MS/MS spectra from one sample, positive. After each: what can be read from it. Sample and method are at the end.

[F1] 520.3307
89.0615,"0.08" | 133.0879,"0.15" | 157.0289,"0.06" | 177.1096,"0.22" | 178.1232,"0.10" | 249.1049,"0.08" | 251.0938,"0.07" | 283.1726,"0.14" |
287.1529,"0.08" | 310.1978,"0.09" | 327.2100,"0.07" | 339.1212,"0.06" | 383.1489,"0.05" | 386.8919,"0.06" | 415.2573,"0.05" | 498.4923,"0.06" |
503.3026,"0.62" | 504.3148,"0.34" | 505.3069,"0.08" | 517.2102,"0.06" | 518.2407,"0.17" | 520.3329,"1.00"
Ion formula C22H50NO12+; adduct and structure open. This scan alone may not settle the call. RT 2.9 min.

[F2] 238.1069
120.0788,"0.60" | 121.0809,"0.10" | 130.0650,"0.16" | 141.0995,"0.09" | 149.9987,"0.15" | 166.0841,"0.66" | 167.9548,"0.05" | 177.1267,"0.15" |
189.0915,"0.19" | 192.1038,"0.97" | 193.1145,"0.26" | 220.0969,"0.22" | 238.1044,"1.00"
Neutral losses: H2O to 220.0969. Low-mass fragments fit 130.0650 C9H8N+. Possible markers: 130.0650 (indole methylene). RT 2.9 min.

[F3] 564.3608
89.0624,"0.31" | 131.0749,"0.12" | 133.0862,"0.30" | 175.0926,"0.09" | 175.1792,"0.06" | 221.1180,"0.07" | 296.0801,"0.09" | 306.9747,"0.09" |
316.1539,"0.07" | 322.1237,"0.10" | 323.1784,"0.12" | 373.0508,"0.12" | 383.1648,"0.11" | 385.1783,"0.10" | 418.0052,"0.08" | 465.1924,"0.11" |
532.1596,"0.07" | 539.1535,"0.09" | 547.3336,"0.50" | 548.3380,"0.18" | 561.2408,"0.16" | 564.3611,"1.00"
Ion formula C24H54NO13+; adduct and structure open. This scan alone may not settle the call. RT 3.0 min.

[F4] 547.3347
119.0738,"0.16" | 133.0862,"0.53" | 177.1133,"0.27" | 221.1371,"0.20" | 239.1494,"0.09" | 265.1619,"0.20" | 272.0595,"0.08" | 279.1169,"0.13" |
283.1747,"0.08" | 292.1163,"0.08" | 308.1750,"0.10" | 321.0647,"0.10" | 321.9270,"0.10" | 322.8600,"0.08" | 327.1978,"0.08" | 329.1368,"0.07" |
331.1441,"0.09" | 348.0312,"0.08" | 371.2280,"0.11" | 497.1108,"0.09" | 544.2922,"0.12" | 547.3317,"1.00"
Likely dodecaethylene glycol, OCCOCCOCCOCCOCCOCCOCCOCCOCCOCCOCCOCCO (C24H50O13, [M+H]+). RT 3.0 min.

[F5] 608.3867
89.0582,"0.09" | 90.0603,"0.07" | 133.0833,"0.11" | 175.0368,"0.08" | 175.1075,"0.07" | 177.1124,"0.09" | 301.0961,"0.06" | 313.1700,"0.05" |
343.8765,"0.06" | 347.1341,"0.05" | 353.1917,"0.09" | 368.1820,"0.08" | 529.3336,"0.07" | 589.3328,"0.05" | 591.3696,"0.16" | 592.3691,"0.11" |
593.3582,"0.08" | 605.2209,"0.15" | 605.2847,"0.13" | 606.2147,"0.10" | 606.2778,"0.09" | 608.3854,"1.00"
Best ion formula, uncertain: C26H58NO14+. This scan alone may not settle the call. RT 3.1 min.

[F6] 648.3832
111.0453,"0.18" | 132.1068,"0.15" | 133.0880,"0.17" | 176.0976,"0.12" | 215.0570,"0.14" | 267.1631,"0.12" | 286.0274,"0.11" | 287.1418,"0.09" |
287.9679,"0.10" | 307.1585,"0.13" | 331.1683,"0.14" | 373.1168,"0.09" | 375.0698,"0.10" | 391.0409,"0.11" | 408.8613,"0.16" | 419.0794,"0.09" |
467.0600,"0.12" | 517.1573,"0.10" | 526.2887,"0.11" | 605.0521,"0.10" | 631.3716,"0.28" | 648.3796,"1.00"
Best ion formula, uncertain: C28H58NO15+. This scan alone may not settle the call. RT 3.1 min.

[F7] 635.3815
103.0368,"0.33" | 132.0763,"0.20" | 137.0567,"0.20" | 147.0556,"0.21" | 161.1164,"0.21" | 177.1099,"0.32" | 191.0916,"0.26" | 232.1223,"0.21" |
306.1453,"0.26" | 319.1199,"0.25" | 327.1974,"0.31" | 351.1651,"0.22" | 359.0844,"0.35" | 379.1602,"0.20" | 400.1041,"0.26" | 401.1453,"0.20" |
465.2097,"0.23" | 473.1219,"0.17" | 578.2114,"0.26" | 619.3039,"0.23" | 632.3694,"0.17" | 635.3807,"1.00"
Best ion formula, uncertain: C28H59O15+. This scan alone may not settle the call. Some main peaks are unassigned, so the spectrum may be mixed. RT 3.2 min.

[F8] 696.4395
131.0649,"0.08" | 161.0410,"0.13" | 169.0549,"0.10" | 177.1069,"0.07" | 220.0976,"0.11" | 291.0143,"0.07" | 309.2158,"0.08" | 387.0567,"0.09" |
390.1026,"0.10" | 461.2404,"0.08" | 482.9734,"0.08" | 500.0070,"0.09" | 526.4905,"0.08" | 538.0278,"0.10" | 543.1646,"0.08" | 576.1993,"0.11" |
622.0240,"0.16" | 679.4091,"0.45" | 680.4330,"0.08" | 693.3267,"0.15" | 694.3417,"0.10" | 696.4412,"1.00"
Best ion formula, uncertain: C30H66NO16+. This scan alone may not settle the call. RT 3.2 min.

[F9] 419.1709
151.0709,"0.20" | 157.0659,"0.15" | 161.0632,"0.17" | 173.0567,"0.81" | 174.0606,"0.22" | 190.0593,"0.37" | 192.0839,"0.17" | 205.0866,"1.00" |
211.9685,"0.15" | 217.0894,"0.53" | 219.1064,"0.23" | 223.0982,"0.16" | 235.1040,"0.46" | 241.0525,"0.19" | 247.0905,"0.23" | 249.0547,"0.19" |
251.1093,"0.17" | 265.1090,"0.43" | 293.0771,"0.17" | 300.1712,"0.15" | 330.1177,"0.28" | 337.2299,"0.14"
Ion formula C22H27O8+; adduct and structure open. This scan alone may not settle the call. Some main peaks are unassigned, so the spectrum may be mixed. RT 3.2 min.

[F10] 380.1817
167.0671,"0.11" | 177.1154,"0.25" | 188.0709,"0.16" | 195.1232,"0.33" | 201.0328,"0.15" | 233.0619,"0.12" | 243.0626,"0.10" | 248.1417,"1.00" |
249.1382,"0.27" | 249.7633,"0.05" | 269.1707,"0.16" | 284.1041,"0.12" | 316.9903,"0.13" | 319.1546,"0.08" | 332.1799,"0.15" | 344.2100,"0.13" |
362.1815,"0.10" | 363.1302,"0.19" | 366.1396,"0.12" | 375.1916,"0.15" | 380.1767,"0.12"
Likely formula C18H25N3O6 ([M+H]+, ion C18H26N3O6+). This scan alone may not settle the call. RT 3.2 min.
Peaks:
167.0671 = C4H11N2O5+
177.1154 = C11H15NO+•
188.0709 = C11H10NO2+
195.1232 = C8H19O5+
243.0626 = C9H11N2O6+
248.1417 = C15H20O3+•
249.1382 = C17H17N2+
380.1767 = C18H26N3O6+ precursor
Structure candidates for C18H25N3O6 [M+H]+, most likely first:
0.35 CCCCCC(=O)Cc1cnc2ccn(C3OC(CO)C(O)C3O)c(=O)n12
0.65 none of these

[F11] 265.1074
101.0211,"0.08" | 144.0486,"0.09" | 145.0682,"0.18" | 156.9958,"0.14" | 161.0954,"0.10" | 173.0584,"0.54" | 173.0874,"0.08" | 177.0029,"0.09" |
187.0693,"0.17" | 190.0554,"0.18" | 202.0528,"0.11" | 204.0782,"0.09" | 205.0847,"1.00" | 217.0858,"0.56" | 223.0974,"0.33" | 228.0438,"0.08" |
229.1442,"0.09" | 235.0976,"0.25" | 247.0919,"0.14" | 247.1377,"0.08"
Best ion formula, uncertain: C14H17O5+. May be an in-source fragment. RT 3.2 min.
Peaks:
161.0954 = C11H13O+
173.0584 = C11H9O2+
205.0847 = C12H13O3+
217.0858 = C13H13O3+
223.0974 = C12H15O4+
235.0976 = C13H15O4+

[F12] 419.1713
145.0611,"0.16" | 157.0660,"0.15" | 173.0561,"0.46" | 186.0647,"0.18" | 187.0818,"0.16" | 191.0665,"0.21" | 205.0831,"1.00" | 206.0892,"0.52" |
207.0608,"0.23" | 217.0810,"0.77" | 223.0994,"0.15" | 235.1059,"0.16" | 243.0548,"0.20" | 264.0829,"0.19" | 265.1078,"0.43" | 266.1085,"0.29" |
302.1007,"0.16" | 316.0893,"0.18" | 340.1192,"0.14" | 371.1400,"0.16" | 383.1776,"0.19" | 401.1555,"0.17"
Best ion formula, uncertain: C22H27O8+. Some main peaks are unassigned, so the spectrum may be mixed. RT 3.3 min.

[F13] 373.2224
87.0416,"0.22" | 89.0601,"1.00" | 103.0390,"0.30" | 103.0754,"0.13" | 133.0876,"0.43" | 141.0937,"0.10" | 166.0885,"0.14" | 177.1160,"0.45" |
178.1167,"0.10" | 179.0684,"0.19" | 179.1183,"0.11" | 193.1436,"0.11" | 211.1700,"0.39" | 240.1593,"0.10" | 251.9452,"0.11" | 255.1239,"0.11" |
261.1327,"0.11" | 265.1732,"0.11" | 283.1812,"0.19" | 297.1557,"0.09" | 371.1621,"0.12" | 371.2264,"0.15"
Ion formula C19H33O7+; adduct and structure open. This scan alone may not settle the call. RT 3.3 min.

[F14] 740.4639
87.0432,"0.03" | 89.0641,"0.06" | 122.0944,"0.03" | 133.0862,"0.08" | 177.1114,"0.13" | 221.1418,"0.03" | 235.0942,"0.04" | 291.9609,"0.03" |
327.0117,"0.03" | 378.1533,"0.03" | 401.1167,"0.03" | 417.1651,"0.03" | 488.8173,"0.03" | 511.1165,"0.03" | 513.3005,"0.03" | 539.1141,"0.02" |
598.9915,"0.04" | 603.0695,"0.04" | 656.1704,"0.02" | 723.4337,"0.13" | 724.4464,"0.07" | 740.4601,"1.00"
Best ion formula, uncertain: C32H70NO17+. RT 3.3 min.

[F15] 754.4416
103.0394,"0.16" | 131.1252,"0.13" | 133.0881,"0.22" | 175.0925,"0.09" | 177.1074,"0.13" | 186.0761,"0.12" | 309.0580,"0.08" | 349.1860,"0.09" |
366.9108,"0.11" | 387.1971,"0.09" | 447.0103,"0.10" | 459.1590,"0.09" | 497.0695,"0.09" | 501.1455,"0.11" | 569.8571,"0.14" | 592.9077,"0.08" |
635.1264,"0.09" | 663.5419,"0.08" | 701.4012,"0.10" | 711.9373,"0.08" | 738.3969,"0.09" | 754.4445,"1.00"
Low-mass fragments fit 103.0394 C4H7O3+. RT 3.3 min.

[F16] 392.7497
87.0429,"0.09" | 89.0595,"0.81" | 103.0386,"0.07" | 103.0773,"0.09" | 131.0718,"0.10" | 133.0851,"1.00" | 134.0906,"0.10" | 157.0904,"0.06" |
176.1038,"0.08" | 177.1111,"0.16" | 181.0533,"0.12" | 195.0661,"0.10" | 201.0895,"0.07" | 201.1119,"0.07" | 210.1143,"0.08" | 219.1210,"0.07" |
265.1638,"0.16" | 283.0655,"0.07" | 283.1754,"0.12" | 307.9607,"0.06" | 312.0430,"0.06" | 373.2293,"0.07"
Low-mass fragments fit 103.0386 C4H7O3+, 89.0595 C4H9O2+, 87.0429 C4H7O2+. Possible markers: 89.0595 (polyethylene glycol unit). RT 3.4 min.

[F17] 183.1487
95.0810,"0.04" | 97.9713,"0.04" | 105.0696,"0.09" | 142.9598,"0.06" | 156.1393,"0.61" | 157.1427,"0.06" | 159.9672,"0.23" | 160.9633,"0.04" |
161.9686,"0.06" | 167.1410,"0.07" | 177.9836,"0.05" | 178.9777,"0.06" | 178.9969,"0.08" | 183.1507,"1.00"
Low-mass fragments fit 156.1393 C9H18NO+. RT 3.4 min.

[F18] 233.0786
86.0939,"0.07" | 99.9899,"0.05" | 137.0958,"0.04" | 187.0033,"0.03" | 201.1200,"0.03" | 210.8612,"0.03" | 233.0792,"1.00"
Ion formula C11H14NaO4+; adduct and structure open. This scan alone may not settle the call. RT 3.4 min.

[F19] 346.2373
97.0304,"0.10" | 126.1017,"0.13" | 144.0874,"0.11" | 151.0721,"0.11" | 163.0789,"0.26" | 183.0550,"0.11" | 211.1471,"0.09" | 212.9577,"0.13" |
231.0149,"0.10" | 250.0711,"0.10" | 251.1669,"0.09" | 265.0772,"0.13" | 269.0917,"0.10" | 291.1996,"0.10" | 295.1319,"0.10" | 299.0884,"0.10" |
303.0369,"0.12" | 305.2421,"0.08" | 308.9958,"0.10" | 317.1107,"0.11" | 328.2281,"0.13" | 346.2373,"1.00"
Best ion formula, uncertain: C21H32NO3+. RT 3.4 min.

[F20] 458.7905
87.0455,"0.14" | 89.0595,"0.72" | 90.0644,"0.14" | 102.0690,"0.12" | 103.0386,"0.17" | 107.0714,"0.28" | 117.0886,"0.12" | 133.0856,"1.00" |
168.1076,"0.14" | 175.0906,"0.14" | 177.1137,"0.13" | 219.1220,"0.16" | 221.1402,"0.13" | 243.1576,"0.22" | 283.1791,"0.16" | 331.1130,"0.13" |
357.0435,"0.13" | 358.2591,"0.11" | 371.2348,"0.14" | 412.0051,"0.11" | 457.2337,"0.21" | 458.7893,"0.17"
Low-mass fragments fit 103.0386 C4H7O3+, 89.0595 C4H9O2+. Possible markers: 89.0595 (polyethylene glycol unit). RT 3.5 min.

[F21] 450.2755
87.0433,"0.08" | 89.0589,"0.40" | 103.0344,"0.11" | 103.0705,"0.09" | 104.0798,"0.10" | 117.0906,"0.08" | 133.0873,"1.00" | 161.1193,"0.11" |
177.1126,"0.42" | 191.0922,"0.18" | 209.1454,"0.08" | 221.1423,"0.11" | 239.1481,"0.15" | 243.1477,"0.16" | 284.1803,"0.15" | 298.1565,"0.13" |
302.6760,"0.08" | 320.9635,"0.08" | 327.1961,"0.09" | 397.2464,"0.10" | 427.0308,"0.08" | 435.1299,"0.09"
Low-mass fragments fit 89.0589 C4H9O2+, 87.0433 C4H7O2+. Possible markers: 89.0589 (polyethylene glycol unit). RT 3.5 min.

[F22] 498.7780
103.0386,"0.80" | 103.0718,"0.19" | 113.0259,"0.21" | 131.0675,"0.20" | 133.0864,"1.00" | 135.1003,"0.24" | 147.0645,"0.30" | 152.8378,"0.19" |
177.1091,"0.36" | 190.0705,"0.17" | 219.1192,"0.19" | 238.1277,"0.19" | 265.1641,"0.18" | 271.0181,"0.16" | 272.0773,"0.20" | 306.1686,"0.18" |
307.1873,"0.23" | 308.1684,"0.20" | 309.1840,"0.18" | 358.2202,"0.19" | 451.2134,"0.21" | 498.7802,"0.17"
Low-mass fragments fit 135.1003 C6H15O3+, 133.0864 C6H13O3+, 103.0386 C4H7O3+. Possible markers: 133.0864 (polyethylene glycol unit). RT 3.6 min.

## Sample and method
Organism or sample type: Homo sapiens
Acquired on: maXis
Preparation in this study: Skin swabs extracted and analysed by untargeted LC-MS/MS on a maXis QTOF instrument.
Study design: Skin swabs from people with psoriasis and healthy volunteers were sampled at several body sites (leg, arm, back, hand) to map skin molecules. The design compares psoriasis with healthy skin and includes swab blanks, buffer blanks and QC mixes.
This injection: material: skin swab; clinical group: healthy
Project: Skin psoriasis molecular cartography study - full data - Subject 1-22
Keywords: Skin, Psoriasis
